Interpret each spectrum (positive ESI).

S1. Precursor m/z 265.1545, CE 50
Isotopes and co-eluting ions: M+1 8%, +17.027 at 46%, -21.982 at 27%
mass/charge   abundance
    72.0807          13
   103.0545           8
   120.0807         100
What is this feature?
Likely Phenylalanylvaline, CC(C)C(NC(=O)C(N)Cc1ccccc1)C(=O)O or a close isomer (C14H20N2O3, [M+H]+). Class: Carboxylic acids and derivatives. Retention 1.5 min.
Structure candidates for C14H20N2O3 [M+H]+, most likely first: Phenylalanylvaline, CC(C)C(NC(=O)C(N)Cc1ccccc1)C(=O)O (0.79) | none of these (0.21)
Annotated peaks: m/z 72.0807 C4H10N+ loss of C10H11NO3 | m/z 103.0545 C8H7+ loss of C6H14N2O3 | m/z 120.0807 C8H10N+ loss of C6H11NO3

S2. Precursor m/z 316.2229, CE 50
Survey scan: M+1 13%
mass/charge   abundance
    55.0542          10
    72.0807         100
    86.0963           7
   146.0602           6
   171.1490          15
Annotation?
Likely CC(C)C(N)C(=O)NC(C(=O)NC(C(=O)O)C(C)C)C(C)C or a close isomer (C15H29N3O4, [M+H]+). Class: Polypeptides. Retention 1.5 min.
Structure candidates for C15H29N3O4 [M+H]+, most likely first: CC(C)C(N)C(=O)NC(C(=O)NC(C(=O)O)C(C)C)C(C)C (0.77) | none of these (0.23)
Annotated peaks: m/z 55.0542 C4H7+ | m/z 72.0807 C4H10N+ | m/z 86.0963 C5H12N+ | m/z 146.0602 C9H8NO+ loss of C6H22N2O3 | m/z 171.1490 C9H19N2O+ loss of C6H11NO3

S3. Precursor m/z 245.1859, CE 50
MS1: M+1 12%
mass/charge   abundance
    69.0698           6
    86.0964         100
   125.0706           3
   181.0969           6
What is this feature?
[M+H]+ of C12H24N2O3; a weak lead is H-Leu-Ile-OH, CCC(C)C(NC(=O)C(N)CC(C)C)C(=O)O or something close to it. Class: Carboxylic acids and derivatives. Retention 1.5 min.
Annotated peaks: m/z 69.0698 C5H9+ loss of C7H16N2O3 | m/z 86.0964 C5H12N+ loss of C7H13NO3

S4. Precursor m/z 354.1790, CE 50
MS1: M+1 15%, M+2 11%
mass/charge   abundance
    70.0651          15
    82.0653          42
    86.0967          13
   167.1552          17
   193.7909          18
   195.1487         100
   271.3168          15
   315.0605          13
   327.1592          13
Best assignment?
Likely CC(C)C(N)C(=O)NC(C(=O)NC(C(=O)O)C(C)C)C(C)C or a close isomer (C15H29N3O4, [M+K]+). Class: Polypeptides. This ion alone may not settle the call. Retention 1.5 min.
Annotated peaks: m/z 70.0651 C4H8N+ | m/z 82.0653 C5H8N+ | m/z 86.0967 C5H12N+ | m/z 195.1487 C11H19N2O+ loss of C4H10KNO3

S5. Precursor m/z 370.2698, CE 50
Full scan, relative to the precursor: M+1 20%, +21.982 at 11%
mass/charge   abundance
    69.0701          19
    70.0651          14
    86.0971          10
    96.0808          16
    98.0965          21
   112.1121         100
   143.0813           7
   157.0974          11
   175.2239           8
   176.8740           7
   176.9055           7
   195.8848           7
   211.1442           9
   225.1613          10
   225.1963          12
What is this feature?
Likely formula C19H35N3O4 ([M+H]+, ion C19H36N3O4+). Retention 1.5 min.
Annotated peaks: m/z 69.0701 C5H9+ | m/z 70.0651 C4H8N+ | m/z 86.0971 C5H12N+ | m/z 96.0808 C6H10N+ | m/z 98.0965 C6H12N+ | m/z 112.1121 C7H14N+ | m/z 143.0813 C6H11N2O2+ | m/z 157.0974 C7H13N2O2+ | m/z 211.1442 C11H19N2O2+ loss of C8H17NO2 | m/z 225.1963 C13H25N2O+ loss of C6H11NO3

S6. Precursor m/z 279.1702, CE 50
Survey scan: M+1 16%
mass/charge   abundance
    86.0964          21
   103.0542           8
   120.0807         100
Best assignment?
[M+H]+ of C15H22N2O3; a weak lead is H-Phe-Leu-OH, CC(C)CC(NC(=O)C(N)Cc1ccccc1)C(=O)O or something close to it. Class: Carboxylic acids and derivatives. Retention 1.5 min.
Annotated peaks: m/z 86.0964 C5H12N+ loss of C10H11NO3 | m/z 103.0542 C8H7+ loss of C7H16N2O3 | m/z 120.0807 C8H10N+ loss of C7H13NO3

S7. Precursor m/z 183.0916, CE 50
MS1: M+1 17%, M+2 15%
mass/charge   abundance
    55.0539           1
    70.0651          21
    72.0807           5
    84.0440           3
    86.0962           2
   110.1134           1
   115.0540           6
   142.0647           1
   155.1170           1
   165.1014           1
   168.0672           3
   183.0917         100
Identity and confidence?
Ion formula C12H11N2+; adduct and structure open. Retention 1.5 min.

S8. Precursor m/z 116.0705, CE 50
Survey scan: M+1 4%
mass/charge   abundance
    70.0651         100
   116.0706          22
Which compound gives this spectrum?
Best structure, with high confidence: Proline, O=C(O)C1CCCN1 (C5H9NO2, [M+H]+). Class: Carboxylic acids and derivatives. A better scan would help confirm this. Retention 1.5 min.
Structure candidates for C5H9NO2 [M+H]+, most likely first: Proline, O=C(O)C1CCCN1 (0.90) | none of these (0.10)
Annotated peaks: m/z 70.0651 C4H8N+ pyrrolinium (proline/pyrrolidine immonium) | m/z 116.0706 C5H10NO2+ (precursor)

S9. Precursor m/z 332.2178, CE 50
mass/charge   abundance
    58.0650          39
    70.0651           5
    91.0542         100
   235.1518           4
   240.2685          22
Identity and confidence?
Ion formula probably C15H30N3O5+. This ion alone may not settle the call. The spectrum may be mixed. Retention 1.5 min.
Annotated peaks: m/z 58.0650 C3H8N+ | m/z 70.0651 C4H8N+ | m/z 91.0542 C7H7+

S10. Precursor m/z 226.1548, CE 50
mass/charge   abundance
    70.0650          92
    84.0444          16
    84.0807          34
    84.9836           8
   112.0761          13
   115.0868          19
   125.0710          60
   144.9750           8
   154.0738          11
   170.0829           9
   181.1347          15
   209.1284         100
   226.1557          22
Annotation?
Likely formula C11H19N3O2 ([M+H]+, ion C11H20N3O2+). Class: Carboxylic acids and derivatives. The spectrum may be mixed. Retention 1.5 min.
Structure candidates for C11H19N3O2 [M+H]+, most likely first: NCCCCC1NC(=O)C2CCCN2C1=O (0.30) | none of these (0.70)
Annotated peaks: m/z 70.0650 C4H8N+ loss of C7H12N2O2 | m/z 84.0444 C4H6NO+ loss of C7H14N2O | m/z 84.0807 C5H10N+ loss of C6H10N2O2 | m/z 112.0761 C6H10NO+ loss of C5H10N2O | m/z 115.0868 C5H11N2O+ loss of C6H9NO | m/z 125.0710 C6H9N2O+ loss of C5H11NO | m/z 154.0738 C7H10N2O2+• | m/z 209.1284 C11H17N2O2+ loss of NH3 | m/z 226.1557 C11H20N3O2+ (precursor)

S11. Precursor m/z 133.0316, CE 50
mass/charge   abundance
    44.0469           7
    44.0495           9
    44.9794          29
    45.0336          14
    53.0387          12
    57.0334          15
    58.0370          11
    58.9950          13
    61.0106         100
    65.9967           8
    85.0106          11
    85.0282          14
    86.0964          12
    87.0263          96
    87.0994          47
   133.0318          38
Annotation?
Mass differences fit CH2O2 to 87.0263. Fragments with one fitting formula: 85.0282 C4H5O2+, 57.0334 C3H5O+, 53.0387 C4H5+, 45.0336 C2H5O+. The spectrum may be mixed. Retention 1.5 min.

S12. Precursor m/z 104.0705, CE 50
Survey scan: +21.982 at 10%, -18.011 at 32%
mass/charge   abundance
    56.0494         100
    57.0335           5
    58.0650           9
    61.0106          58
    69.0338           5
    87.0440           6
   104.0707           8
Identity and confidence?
Likely formula C4H9NO2 ([M+H]+, ion C4H10NO2+). Retention 1.5 min.
Structure candidates for C4H9NO2 [M+H]+, most likely first: (3-aminooxetan-3-yl)methanol, NC1(CO)COC1 (0.11) | none of these (0.89)
Annotated peaks: m/z 56.0494 C3H6N+ loss of CH4O2 | m/z 57.0335 C3H5O+ loss of CH5NO | m/z 58.0650 C3H8N+ loss of CH2O2 | m/z 69.0338 C4H5O+ loss of H2O + NH3 | m/z 87.0440 C4H7O2+ loss of NH3 | m/z 104.0707 C4H10NO2+ (precursor)

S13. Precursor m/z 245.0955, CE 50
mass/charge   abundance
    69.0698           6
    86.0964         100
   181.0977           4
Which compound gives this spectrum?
Likely formula C10H16N2O3S ([M+H]+, ion C10H17N2O3S+). Class: Carboxylic acids and derivatives. The spectrum may be mixed. Retention 1.5 min.
Structure candidates for C10H16N2O3S [M+H]+, most likely first: Cyclo(L-Pro-OMet), C[S+]([O-])CCC1NC(=O)C2CCCN2C1=O (0.15) | none of these (0.85)
Annotated peaks: m/z 69.0698 C5H9+ loss of C5H8N2O3S | m/z 86.0964 C5H12N+ loss of C5H5NO3S | m/z 181.0977 C9H13N2O2+ loss of CH4OS

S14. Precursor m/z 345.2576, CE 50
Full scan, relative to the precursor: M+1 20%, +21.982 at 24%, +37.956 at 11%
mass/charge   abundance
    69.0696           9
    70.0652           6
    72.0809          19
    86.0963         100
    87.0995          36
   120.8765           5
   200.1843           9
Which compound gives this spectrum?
[M+H]+ of C17H33N3O4; a weak lead is Leu-Ile-Val, CCC(C)C(NC(=O)C(N)CC(C)C)C(=O)NC(C(=O)O)C(C)C or something close to it. The selected precursor is its M+1 isotope peak. Retention 1.5 min.

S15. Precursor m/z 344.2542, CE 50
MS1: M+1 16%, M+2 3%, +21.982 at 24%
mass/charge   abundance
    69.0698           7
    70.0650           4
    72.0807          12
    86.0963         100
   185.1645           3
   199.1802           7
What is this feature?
[M+H]+ of C17H33N3O4; a weak lead is Leu-Ile-Val, CCC(C)C(NC(=O)C(N)CC(C)C)C(=O)NC(C(=O)O)C(C)C or something close to it. Retention 1.5 min.
Structure candidates for C17H33N3O4 [M+H]+, most likely first: Ile-Ile-Val, CCC(C)C(N)C(=O)NC(C(=O)NC(C(=O)O)C(C)C)C(C)CC (0.18) | Leu-Ile-Val, CCC(C)C(NC(=O)C(N)CC(C)C)C(=O)NC(C(=O)O)C(C)C (0.07) | Ile-Leu-Val, CCC(C)C(N)C(=O)NC(CC(C)C)C(=O)NC(C(=O)O)C(C)C (0.07) | Leu-Leu-Val, CC(C)CC(N)C(=O)NC(CC(C)C)C(=O)NC(C(=O)O)C(C)C (0.05) | none of these (0.63)
Annotated peaks: m/z 69.0698 C5H9+ | m/z 70.0650 C4H8N+ | m/z 72.0807 C4H10N+ | m/z 86.0963 C5H12N+ | m/z 199.1802 C11H23N2O+ loss of C6H11NO3

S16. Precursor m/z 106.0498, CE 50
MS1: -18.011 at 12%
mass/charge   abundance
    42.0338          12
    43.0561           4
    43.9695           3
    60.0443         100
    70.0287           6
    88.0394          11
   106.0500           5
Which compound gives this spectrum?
[M+H]+ of C3H7NO3; a weak lead is SERINE, NC(CO)C(=O)O or something close to it. Class: Carboxylic acids and derivatives. Retention 1.5 min.
Structure candidates for C3H7NO3 [M+H]+, most likely first: SERINE, NC(CO)C(=O)O (0.42) | none of these (0.58)
Annotated peaks: m/z 42.0338 C2H4N+ loss of CH2O2 + H2O | m/z 60.0443 C2H6NO+ loss of CH2O2 | m/z 70.0287 C3H4NO+ loss of 2 H2O | m/z 88.0394 C3H6NO2+ loss of H2O | m/z 106.0500 C3H8NO3+ (precursor)

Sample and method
Acquired on: Thermo Orbitrap Exploris 240
Run type: pooled QC
Sample metadata: material: Bacterial cells
Data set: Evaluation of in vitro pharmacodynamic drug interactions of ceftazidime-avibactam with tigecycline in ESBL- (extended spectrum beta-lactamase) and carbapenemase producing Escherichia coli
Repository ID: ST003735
